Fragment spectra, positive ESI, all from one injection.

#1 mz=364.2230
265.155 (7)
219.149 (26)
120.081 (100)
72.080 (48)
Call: Tentatively Val-Phe-Val, CC(C)C(N)C(=O)NC(Cc1ccccc1)C(=O)NC(C(=O)O)C(C)C or a related isomer (C19H29N3O4, [M+H]+). Class: Polypeptides. Retention 231 s.
Peak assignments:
- m/z 265.155 C14H21N2O3+ loss of C5H9NO
- m/z 219.149 C13H19N2O+
- m/z 120.081 C8H10N+
- m/z 72.080 C4H10N+
Ranked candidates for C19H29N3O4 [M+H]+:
- Phe-Val-Val, CC(C)C(NC(=O)C(NC(=O)C(N)Cc1ccccc1)C(C)C)C(=O)O: 0.30
- Val-Phe-Val, CC(C)C(N)C(=O)NC(Cc1ccccc1)C(=O)NC(C(=O)O)C(C)C: 0.05
- other: 0.65

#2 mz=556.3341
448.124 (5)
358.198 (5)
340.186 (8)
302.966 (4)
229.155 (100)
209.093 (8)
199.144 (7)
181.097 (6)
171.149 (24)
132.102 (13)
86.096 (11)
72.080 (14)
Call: Ion formula probably C26H46N5O8+. Retention 231 s.
Peak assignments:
- m/z 358.198 C16H28N3O6+
- m/z 340.186 C16H26N3O5+
- m/z 229.155 C11H21N2O3+
- m/z 209.093 C10H13N2O3+
- m/z 199.144 C10H19N2O2+
- m/z 181.097 C9H13N2O2+
- m/z 171.149 C9H19N2O+
- m/z 132.102 C6H14NO2+
- m/z 86.096 C5H12N+
- m/z 72.080 C4H10N+

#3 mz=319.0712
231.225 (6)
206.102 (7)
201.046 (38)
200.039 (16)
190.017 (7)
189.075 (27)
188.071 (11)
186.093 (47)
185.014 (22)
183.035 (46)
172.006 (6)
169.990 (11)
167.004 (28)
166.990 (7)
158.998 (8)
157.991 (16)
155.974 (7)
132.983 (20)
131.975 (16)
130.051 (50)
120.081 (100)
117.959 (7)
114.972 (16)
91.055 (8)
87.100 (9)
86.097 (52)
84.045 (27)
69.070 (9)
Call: Low-mass fragments fit 86.097 C5H12N+, 84.045 C4H6NO+, 69.070 C5H9+. Formula: undetermined. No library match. Retention 234 s.

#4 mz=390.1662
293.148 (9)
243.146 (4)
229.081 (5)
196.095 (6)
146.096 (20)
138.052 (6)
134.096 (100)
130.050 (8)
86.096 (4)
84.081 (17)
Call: Low-mass fragments fit 146.096 C10H12N+, 134.096 C9H12N+, 84.081 C5H10N+. Formula: undetermined. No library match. Retention 237 s.

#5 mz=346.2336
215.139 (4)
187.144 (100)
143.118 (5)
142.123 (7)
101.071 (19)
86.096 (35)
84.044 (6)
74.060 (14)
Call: Tentatively Thr-Ile-Leu, CCC(C)C(NC(=O)C(N)C(C)O)C(=O)NC(CC(C)C)C(=O)O or a related isomer (C16H31N3O5, [M+H]+). Class: Polypeptides. Retention 237 s.
Peak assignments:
- m/z 215.139 C10H19N2O3+
- m/z 187.144 C9H19N2O2+
- m/z 143.118 C7H15N2O+
- m/z 142.123 C8H16NO+
- m/z 101.071 C4H9N2O+
- m/z 86.096 C5H12N+
- m/z 84.044 C4H6NO+
- m/z 74.060 C3H8NO+
Ranked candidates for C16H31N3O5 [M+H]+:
- Thr-Ile-Leu, CCC(C)C(NC(=O)C(N)C(C)O)C(=O)NC(CC(C)C)C(=O)O: 0.09
- Thr-Ile-Ile, CCC(C)C(NC(=O)C(NC(=O)C(N)C(C)O)C(C)CC)C(=O)O: 0.05
- Thr-Leu-Leu, CC(C)CC(NC(=O)C(CC(C)C)NC(=O)C(N)C(C)O)C(=O)O: 0.05
- Thr-Leu-Ile, CCC(C)C(NC(=O)C(CC(C)C)NC(=O)C(N)C(C)O)C(=O)O: 0.04
- other: 0.77

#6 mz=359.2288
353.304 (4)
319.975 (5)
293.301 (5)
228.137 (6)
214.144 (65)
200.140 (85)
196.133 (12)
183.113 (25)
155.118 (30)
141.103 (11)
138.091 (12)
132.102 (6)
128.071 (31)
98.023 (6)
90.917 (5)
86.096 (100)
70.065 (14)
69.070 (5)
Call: Tentatively Asn-Ile-Leu, CCC(C)C(NC(=O)C(N)CC(N)=O)C(=O)NC(CC(C)C)C(=O)O or a related isomer (C16H30N4O5, [M+H]+). Class: Polypeptides. Retention 238 s.
Peak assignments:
- m/z 214.144 C11H20NO3+
- m/z 200.140 C9H18N3O2+
- m/z 196.133 C11H18NO2+
- m/z 183.113 C9H15N2O2+
- m/z 155.118 C8H15N2O+
- m/z 141.103 C7H13N2O+
- m/z 138.091 C8H12NO+
- m/z 132.102 C6H14NO2+
- m/z 128.071 C6H10NO2+
- m/z 98.023 C4H4NO2+
- m/z 86.096 C5H12N+
- m/z 70.065 C4H8N+
- m/z 69.070 C5H9+

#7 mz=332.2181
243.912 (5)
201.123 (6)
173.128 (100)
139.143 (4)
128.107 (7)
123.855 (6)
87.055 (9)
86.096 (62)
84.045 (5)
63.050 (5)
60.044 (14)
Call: Tentatively Ser-Ile-Leu, CCC(C)C(NC(=O)C(N)CO)C(=O)NC(CC(C)C)C(=O)O or a related isomer (C15H29N3O5, [M+H]+). Class: Carboxylic acids and derivatives. Retention 240 s.
Peak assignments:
- m/z 201.123 C9H17N2O3+
- m/z 173.128 C8H17N2O2+
- m/z 128.107 C7H14NO+
- m/z 87.055 C3H7N2O+
- m/z 86.096 C5H12N+
- m/z 84.045 C4H6NO+
- m/z 60.044 C2H6NO+
Ranked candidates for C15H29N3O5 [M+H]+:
- Ser-Ile-Ile, CCC(C)C(NC(=O)C(NC(=O)C(N)CO)C(C)CC)C(=O)O: 0.16
- Ser-Ile-Leu, CCC(C)C(NC(=O)C(N)CO)C(=O)NC(CC(C)C)C(=O)O: 0.10
- Ser-Leu-Leu, CC(C)CC(NC(=O)C(CC(C)C)NC(=O)C(N)CO)C(=O)O: 0.04
- Ser-Leu-Ile, CCC(C)C(NC(=O)C(CC(C)C)NC(=O)C(N)CO)C(=O)O: 0.04
- other: 0.66

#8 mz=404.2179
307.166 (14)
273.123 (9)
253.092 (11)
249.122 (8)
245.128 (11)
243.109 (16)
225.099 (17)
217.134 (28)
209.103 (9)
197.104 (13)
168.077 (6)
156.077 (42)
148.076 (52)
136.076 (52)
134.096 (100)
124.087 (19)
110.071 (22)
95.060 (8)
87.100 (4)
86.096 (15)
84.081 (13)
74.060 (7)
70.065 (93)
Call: Ion formula probably C21H30N3O5+. Retention 241 s.
Peak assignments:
- m/z 307.166 C16H23N2O4+ loss of C5H7NO
- m/z 273.123 C15H17N2O3+
- m/z 249.122 C13H17N2O3+
- m/z 245.128 C14H17N2O2+
- m/z 243.109 C11H17NO5+•
- m/z 225.099 C11H15NO4+•
- m/z 217.134 C13H17N2O+
- m/z 197.104 C10H15NO3+•
- m/z 168.077 C7H10N3O2+
- m/z 156.077 C6H10N3O2+
- m/z 148.076 C9H10NO+
- m/z 136.076 C8H10NO+
- m/z 134.096 C9H12N+
- m/z 124.087 C6H10N3+
- m/z 110.071 C5H8N3+
- m/z 95.060 C5H7N2+
- m/z 86.096 C5H12N+
- m/z 84.081 C5H10N+
- m/z 74.060 C3H8NO+
- m/z 70.065 C4H8N+

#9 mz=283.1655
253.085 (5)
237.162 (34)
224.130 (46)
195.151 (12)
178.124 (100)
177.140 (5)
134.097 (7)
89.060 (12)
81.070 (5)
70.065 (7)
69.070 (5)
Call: Ion formula probably C14H23N2O4+. This ion alone may not settle the call. Retention 242 s.

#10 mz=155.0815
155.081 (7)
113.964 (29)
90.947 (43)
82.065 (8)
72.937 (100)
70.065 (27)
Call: Ion formula probably C7H11N2O2+. Some main peaks are unassigned, so the spectrum may be mixed. Retention 243 s.

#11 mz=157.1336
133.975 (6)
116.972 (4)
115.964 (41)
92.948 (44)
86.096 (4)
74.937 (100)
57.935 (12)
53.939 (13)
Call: The ion is C8H17N2O+. This scan alone may not settle the call. Some main peaks are unassigned, so the spectrum may be mixed. Retention 243 s.

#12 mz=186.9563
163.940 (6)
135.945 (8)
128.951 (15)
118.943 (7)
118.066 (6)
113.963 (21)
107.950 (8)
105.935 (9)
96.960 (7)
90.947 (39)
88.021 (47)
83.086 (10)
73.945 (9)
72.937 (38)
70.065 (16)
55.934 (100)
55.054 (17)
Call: Reads as inorganic or metal-containing ion. Retention 243 s.

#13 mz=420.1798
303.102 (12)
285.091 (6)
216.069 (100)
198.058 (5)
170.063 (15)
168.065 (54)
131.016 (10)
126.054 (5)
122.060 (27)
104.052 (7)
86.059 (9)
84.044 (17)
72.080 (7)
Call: Tentative formulas, best first: C17H30N3O7S+, score 0.54. If right, neutral C17H29N3O7S, [M+H]+. If C17H30N3O7S+: main product ions: 285.091 C12H17N2O4S+, 216.069 C9H14NO3S+, 198.058 C9H12NO2S+, 170.063 C8H12NOS+, 168.065 C8H10NO3+, 131.016 C5H7O2S+, 126.054 C6H8NO2+, 122.060 C7H8NO+, 104.052 C4H10NS+, 86.059 C4H8NO+, 84.044 C4H6NO+, 72.080 C4H10N+. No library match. Retention 244 s.

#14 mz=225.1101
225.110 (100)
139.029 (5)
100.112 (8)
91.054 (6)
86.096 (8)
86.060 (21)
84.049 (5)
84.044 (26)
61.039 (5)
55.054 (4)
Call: Low-mass fragments fit 91.054 C7H7+, 86.096 C5H12N+, 86.060 C4H8NO+, 55.054 C4H7+. Formula: undetermined. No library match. Retention 248 s.

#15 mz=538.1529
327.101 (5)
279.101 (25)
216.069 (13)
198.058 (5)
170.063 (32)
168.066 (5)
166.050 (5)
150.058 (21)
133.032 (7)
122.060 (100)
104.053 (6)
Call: Tentative formulas, best first: C28H28NO8S+, score 0.68. If right, neutral C28H27NO8S, [M+H]+. If C28H28NO8S+: main product ions: 327.101 C22H15O3+, 279.101 C18H15O3+, 216.069 C9H14NO3S+, 198.058 C9H12NO2S+, 170.063 C8H12NOS+, 168.066 C8H10NO3+, 166.050 C8H8NO3+, 150.058 C5H12NO2S+, 133.032 C5H9O2S+, 122.060 C7H8NO+, 104.053 C4H10NS+. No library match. Retention 249 s.

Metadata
Species: Amycolatopsis japonicum
Instrument: Orbitrap ID-X
Preparation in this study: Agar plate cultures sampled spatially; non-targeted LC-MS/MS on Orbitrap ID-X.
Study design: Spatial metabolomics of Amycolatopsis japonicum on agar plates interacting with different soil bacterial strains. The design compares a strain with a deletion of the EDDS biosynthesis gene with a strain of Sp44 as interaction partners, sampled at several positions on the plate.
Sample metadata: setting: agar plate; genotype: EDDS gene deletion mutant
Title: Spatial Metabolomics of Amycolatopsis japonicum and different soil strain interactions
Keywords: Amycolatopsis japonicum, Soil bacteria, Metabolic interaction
